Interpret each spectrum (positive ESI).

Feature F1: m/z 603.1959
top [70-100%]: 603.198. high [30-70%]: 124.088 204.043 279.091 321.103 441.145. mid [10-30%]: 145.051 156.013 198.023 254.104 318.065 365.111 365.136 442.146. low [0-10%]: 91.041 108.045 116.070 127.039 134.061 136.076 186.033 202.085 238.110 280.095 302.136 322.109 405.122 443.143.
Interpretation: Tentatively Cc1cc(C)nc(NS(=O)(=O)c2ccc(NC3OC(CO)C(OC4OC(CO)C(O)C(O)C4O)C(O)C3O)cc2)n1 or a related isomer (C24H34N4O12S, [M+H]+). RT 0.8 min.
Fragment ions: m/z 603.198 precursor | m/z 198.023 C8H8NO3S+ | m/z 156.013 C6H6NO2S+ | m/z 136.076 C8H10NO+ | m/z 134.061 C8H8NO+ | m/z 127.039 C6H7O3+ | m/z 124.088 C6H10N3+ | m/z 116.070 C5H10NO2+ | m/z 108.045 C6H6NO+ | m/z 91.041 C3H7O3+
Possible structures for C24H34N4O12S [M+H]+ (probability): Cc1cc(C)nc(NS(=O)(=O)c2ccc(NC3OC(CO)C(OC4OC(CO)C(O)C(O)C4O)C(O)C3O)cc2)n1: 0.62 | not listed: 0.38

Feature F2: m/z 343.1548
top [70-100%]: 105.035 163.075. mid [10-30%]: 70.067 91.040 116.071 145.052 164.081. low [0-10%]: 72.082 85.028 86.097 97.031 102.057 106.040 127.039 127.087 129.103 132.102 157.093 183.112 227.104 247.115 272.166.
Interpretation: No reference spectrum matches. No formula scored well. Small ions: 116.071 C5H10NO2+, 97.031 C5H5O2+, 86.097 C5H12N+, 70.067 C4H8N+. RT 0.8 min.

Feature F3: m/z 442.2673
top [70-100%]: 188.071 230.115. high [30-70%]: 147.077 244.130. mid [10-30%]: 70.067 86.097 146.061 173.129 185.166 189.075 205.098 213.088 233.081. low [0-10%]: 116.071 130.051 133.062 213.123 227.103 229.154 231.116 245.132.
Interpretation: C20H36N5O6+; most likely C20H35N5O6 as [M+H]+. No structure assigned. A better scan would help confirm this. RT 0.9 min.
Fragment ions: m/z 244.130 C10H18N3O4+ | m/z 230.115 C9H16N3O4+ | m/z 213.088 C9H13N2O4+ | m/z 205.098 C11H13N2O2+ | m/z 188.071 C11H10NO2+ | m/z 185.166 C10H21N2O+ | m/z 173.129 C8H17N2O2+ | m/z 147.077 C5H11N2O3+ | m/z 146.061 C9H8NO+ | m/z 133.062 C4H9N2O3+ | m/z 130.051 C5H8NO3+ | m/z 116.071 C5H10NO2+ | m/z 86.097 C5H12N+ | m/z 70.067 C4H8N+
Possible structures for C20H35N5O6 [M+H]+ (probability): CCC(C)C(N)C(=O)NC(C(=O)N1CCCC1C(=O)NC(CC(N)=O)C(=O)O)C(C)C (in silico): 0.08 | CC(C)CC(N)C(=O)NC(C(=O)N1CCCC1C(=O)NC(CC(N)=O)C(=O)O)C(C)C (in silico): 0.04 | not listed: 0.88

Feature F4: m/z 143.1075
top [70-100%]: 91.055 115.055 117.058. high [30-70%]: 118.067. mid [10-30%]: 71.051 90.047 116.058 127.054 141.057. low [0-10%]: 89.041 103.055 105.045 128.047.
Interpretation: Tentative composition C8H15O2+. Much of the strong signal is not assigned to this ion. RT 1.0 min.

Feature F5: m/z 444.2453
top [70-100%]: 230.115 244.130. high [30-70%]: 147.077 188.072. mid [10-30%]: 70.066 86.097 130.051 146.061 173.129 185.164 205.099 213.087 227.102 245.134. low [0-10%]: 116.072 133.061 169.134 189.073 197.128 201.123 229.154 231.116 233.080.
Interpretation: C19H34N5O7+; most likely C19H33N5O7 as [M+H]+. No structure assigned. RT 1.0 min.
Fragment ions: m/z 244.130 C10H18N3O4+ | m/z 230.115 C9H16N3O4+ | m/z 205.099 C11H13N2O2+ | m/z 188.072 C11H10NO2+ | m/z 173.129 C8H17N2O2+ | m/z 169.134 C9H17N2O+ | m/z 147.077 C5H11N2O3+ | m/z 146.061 C9H8NO+ | m/z 130.051 C5H8NO3+ | m/z 116.072 C5H10NO2+ | m/z 86.097 C5H12N+ | m/z 70.066 C4H8N+

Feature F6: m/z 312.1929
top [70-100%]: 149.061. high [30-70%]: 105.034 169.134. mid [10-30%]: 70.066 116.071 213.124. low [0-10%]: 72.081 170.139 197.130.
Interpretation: Likely Val-pro-pro, CC(C)C(N)C(=O)N1CCCC1C(=O)N1CCCC1C(=O)O or a close isomer (C15H25N3O4, [M+H]+). Class: Polypeptides. RT 1.0 min.
Fragment ions: m/z 213.124 C10H17N2O3+ | m/z 197.130 C10H17N2O2+ | m/z 169.134 C9H17N2O+ | m/z 149.061 C9H9O2+ | m/z 116.071 C5H10NO2+ | m/z 105.034 C7H5O+ | m/z 72.081 C4H10N+ | m/z 70.066 C4H8N+
Possible structures for C15H25N3O4 [M+H]+ (probability): Val-pro-pro, CC(C)C(N)C(=O)N1CCCC1C(=O)N1CCCC1C(=O)O: 0.78 | not listed: 0.22

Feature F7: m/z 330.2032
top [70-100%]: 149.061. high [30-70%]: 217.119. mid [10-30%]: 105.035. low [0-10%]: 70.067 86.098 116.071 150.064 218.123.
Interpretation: Tentative composition C15H28N3O5+. This ion alone may not settle the call. RT 1.0 min.
Fragment ions: m/z 217.119 C9H17N2O4+ | m/z 149.061 C9H9O2+ | m/z 116.071 C5H10NO2+ | m/z 105.035 C7H5O+ | m/z 86.098 C5H12N+ | m/z 70.067 C4H8N+

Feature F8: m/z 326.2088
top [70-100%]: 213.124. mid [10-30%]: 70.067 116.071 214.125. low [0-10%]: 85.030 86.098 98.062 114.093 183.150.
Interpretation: Tentatively Ile-Pro-Pro, CCC(C)C(N)C(=O)N1CCCC1C(=O)N1CCCC1C(=O)O or a related isomer (C16H27N3O4, [M+H]+). RT 1.2 min.
Fragment ions: m/z 213.124 C10H17N2O3+ | m/z 183.150 C10H19N2O+ | m/z 116.071 C5H10NO2+ | m/z 114.093 C6H12NO+ | m/z 98.062 C5H8NO+ | m/z 86.098 C5H12N+ | m/z 85.030 C4H5O2+
Possible structures for C16H27N3O4 [M+H]+ (probability): Ile-Pro-Pro, CCC(C)C(N)C(=O)N1CCCC1C(=O)N1CCCC1C(=O)O: 0.34 | Leu-Pro-Pro, CC(C)CC(N)C(=O)N1CCCC1C(=O)N1CCCC1C(=O)O: 0.30 | not listed: 0.36

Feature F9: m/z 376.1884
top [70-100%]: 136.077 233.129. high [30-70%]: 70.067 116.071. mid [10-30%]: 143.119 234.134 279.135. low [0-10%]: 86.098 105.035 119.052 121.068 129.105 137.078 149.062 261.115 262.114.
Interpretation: Tentatively Pro-Tyr-Pro, O=C(NC(Cc1ccc(O)cc1)C(=O)N1CCCC1C(=O)O)C1CCCN1 or a related isomer (C19H25N3O5, [M+H]+). RT 1.2 min.
Fragment ions: m/z 279.135 C14H19N2O4+ | m/z 261.115 C15H17O4+ | m/z 233.129 C13H17N2O2+ | m/z 149.062 C9H9O2+ | m/z 143.119 C7H15N2O+ | m/z 136.077 C8H10NO+ | m/z 116.071 C5H10NO2+ | m/z 105.035 C7H5O+ | m/z 86.098 C5H12N+ | m/z 70.067 C4H8N+
Possible structures for C19H25N3O5 [M+H]+ (probability): Pro-Tyr-Pro, O=C(NC(Cc1ccc(O)cc1)C(=O)N1CCCC1C(=O)O)C1CCCN1: 0.61 | Tyr-Pro-Pro, NC(Cc1ccc(O)cc1)C(=O)N1CCCC1C(=O)N1CCCC1C(=O)O: 0.08 | not listed: 0.31

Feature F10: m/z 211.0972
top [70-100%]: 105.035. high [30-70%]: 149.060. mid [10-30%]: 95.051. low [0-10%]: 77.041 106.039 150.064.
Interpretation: [M+H]+ of C11H14O4, probably 2-(2-Hydroxyethoxy)ethyl benzoate, O=C(OCCOCCO)c1ccccc1. RT 1.2 min.
Fragment ions: m/z 149.060 C9H9O2+ (*CCOC(=O)c1ccccc1) | m/z 105.035 C7H5O+ benzoyl | m/z 95.051 C6H7O+
Possible structures for C11H14O4 [M+H]+ (probability): 2-(2-Hydroxyethoxy)ethyl benzoate, O=C(OCCOCCO)c1ccccc1: 0.74 | not listed: 0.26

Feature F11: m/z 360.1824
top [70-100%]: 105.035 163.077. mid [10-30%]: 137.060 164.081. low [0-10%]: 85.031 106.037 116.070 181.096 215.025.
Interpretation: [M+NH4]+ of C20H22O5; best candidate, uncertain: Di(propylene glycol) dibenzoate, CC(COCC(C)OC(=O)c1ccccc1)OC(=O)c1ccccc1. RT 1.3 min.
Fragment ions: m/z 163.077 C10H11O2+ | m/z 137.060 C8H9O2+ | m/z 105.035 C7H5O+
Possible structures for C20H22O5 [M+NH4]+ (probability): Di(propylene glycol) dibenzoate, CC(COCC(C)OC(=O)c1ccccc1)OC(=O)c1ccccc1: 0.62 | 2-(2-benzoyloxypropoxy)propyl benzoate, CC(COC(=O)c1ccccc1)OCC(C)OC(=O)c1ccccc1: 0.14 | 2-(1-benzoyloxypropan-2-yloxy)propyl benzoate, CC(COC(=O)c1ccccc1)OC(C)COC(=O)c1ccccc1: 0.06 | 3-(3-benzoyloxypropoxy)propyl benzoate, O=C(OCCCOCCCOC(=O)c1ccccc1)c1ccccc1: 0.04 | not listed: 0.14

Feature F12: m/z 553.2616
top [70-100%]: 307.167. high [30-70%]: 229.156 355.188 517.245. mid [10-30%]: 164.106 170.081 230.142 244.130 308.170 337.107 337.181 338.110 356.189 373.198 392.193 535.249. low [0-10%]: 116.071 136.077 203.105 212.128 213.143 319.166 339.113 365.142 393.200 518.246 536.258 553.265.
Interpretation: Tentative composition C23H41N2O13+. RT 1.4 min.
Fragment ions: m/z 553.265 precursor | m/z 535.249 C23H39N2O12+ | m/z 517.245 C23H37N2O11+ | m/z 392.193 C17H30NO9+ | m/z 373.198 C17H29N2O7+ | m/z 365.142 C10H25N2O12+ | m/z 355.188 C17H27N2O6+ | m/z 338.110 C12H20NO10+ | m/z 230.142 C11H20NO4+ | m/z 229.156 C11H21N2O3+ | m/z 212.128 C11H18NO3+ | m/z 203.105 C8H15N2O4+ | m/z 170.081 C8H12NO3+ | m/z 136.077 C8H10NO+ | m/z 116.071 C5H10NO2+

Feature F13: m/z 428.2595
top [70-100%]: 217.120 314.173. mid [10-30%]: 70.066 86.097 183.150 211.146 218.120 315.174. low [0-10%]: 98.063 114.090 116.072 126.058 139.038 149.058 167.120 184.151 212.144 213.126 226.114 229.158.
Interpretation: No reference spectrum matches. No formula scored well. Small ions: 86.097 C5H12N+, 70.066 C4H8N+. Often a marker: 70.066 (proline immonium); isomers are possible. RT 1.5 min.

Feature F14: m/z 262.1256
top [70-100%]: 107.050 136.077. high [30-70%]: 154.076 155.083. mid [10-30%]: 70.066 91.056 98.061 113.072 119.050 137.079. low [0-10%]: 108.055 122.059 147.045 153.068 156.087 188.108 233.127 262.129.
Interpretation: Tentatively cyclo(tyrosyl-prolyl), O=C1NC(Cc2ccc(O)cc2)C(=O)N2CCCC12 or a related isomer (C14H16N2O3, [M+H]+). The selected precursor is its M+1 isotope peak. RT 1.5 min.

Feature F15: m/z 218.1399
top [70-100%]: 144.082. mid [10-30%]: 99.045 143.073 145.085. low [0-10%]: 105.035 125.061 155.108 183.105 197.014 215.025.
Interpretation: Ion formula C10H20NO4+; adduct and structure open. RT 1.7 min.

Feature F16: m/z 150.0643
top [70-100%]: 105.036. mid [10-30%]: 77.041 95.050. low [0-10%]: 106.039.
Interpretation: Ion formula C9H9O2+; adduct and structure open. The selected precursor is its M+1 isotope peak. RT 1.7 min.

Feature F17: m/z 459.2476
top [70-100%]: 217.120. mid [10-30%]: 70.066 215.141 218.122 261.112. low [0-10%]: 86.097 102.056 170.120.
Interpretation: Tentative composition C20H35N4O8+. RT 1.8 min.
Fragment ions: m/z 261.112 C10H17N2O6+ | m/z 217.120 C9H17N2O4+ | m/z 215.141 C10H19N2O3+ | m/z 170.120 C9H16NO2+ | m/z 102.056 C4H8NO2+ | m/z 86.097 C5H12N+ | m/z 70.066 C4H8N+

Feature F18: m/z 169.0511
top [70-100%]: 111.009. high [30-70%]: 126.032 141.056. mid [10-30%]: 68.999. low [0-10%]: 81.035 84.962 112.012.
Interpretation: [M+H]+ of C8H8O4; best candidate, uncertain: 2,6-Dimethoxyquinone, COC1=CC(=O)C=C(OC)C1=O. RT 1.8 min.
Fragment ions: m/z 141.056 C7H9O3+ | m/z 111.009 C5H3O3+ | m/z 81.035 C5H5O+ | m/z 68.999 C3HO2+
Possible structures for C8H8O4 [M+H]+ (probability): 2,6-Dimethoxyquinone, COC1=CC(=O)C=C(OC)C1=O: 0.60 | 2,5-Dimethoxy-1,4-benzoquinone, COC1=CC(=O)C(OC)=CC1=O: 0.14 | 4,5-dimethoxycyclohexa-3,5-diene-1,2-dione, COC1=CC(=O)C(=O)C=C1OC: 0.05 | 3,5-dimethoxycyclohexa-3,5-diene-1,2-dione, COC1=CC(=O)C(=O)C(OC)=C1: 0.04 | not listed: 0.17

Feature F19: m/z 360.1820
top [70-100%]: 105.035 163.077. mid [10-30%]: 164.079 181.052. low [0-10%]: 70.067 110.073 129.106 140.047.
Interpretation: [M+NH4]+ of C20H22O5; best candidate, uncertain: Di(propylene glycol) dibenzoate, CC(COCC(C)OC(=O)c1ccccc1)OC(=O)c1ccccc1. RT 1.8 min.
Fragment ions: m/z 181.052 C9H9O4+ | m/z 163.077 C10H11O2+ | m/z 105.035 C7H5O+
Possible structures for C20H22O5 [M+NH4]+ (probability): Di(propylene glycol) dibenzoate, CC(COCC(C)OC(=O)c1ccccc1)OC(=O)c1ccccc1: 0.62 | 2-(2-benzoyloxypropoxy)propyl benzoate, CC(COC(=O)c1ccccc1)OCC(C)OC(=O)c1ccccc1: 0.14 | 2-(1-benzoyloxypropan-2-yloxy)propyl benzoate, CC(COC(=O)c1ccccc1)OC(C)COC(=O)c1ccccc1: 0.06 | 3-(3-benzoyloxypropoxy)propyl benzoate, O=C(OCCCOCCCOC(=O)c1ccccc1)c1ccccc1: 0.04 | not listed: 0.14

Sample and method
Species: Homo sapiens
Mass spectrometer: maXis
Study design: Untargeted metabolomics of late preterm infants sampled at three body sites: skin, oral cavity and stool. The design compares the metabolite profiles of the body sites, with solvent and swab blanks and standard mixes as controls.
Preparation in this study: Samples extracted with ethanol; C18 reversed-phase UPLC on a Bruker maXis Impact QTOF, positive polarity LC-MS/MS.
Material: oral cavity swab
Method: C18 RP-UPLC maXis Impact positive mode
Clinical group: healthy late preterm infant
MassIVE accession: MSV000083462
